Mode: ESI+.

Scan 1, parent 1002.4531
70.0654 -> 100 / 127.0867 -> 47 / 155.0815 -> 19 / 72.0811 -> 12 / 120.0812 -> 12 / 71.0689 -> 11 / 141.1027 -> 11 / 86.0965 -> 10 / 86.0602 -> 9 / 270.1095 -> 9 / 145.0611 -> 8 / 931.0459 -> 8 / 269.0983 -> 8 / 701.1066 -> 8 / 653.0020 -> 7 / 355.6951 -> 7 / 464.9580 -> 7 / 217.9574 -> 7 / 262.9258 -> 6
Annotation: Low-mass fragments fit 155.0815 C7H11N2O2+, 145.0611 C5H9N2O3+, 141.1027 C7H13N2O+, 127.0867 C6H11N2O+, 120.0812 C8H10N+, 86.0965 C5H12N+, 86.0602 C4H8NO+, 72.0811 C4H10N+, 70.0654 C4H8N+. Commonly read as 70.0654 (proline immonium), though other structures fit. No confident formula. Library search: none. Retention time: 2.7 min.

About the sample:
Organism: Clostridium sporogenes
Acquired on: Q Exactive
Study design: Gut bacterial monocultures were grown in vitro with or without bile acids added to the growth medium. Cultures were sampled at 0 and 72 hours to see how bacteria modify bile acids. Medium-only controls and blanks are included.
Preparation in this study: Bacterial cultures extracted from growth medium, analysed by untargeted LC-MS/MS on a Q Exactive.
Treatment: bile acids added
Strain: G000007625 | Clostridium sporogenes ATCC 15579
Time: 72 h
Material: bacterial culture
Title: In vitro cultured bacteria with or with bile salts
Tags: Bile acids, Mono-culture
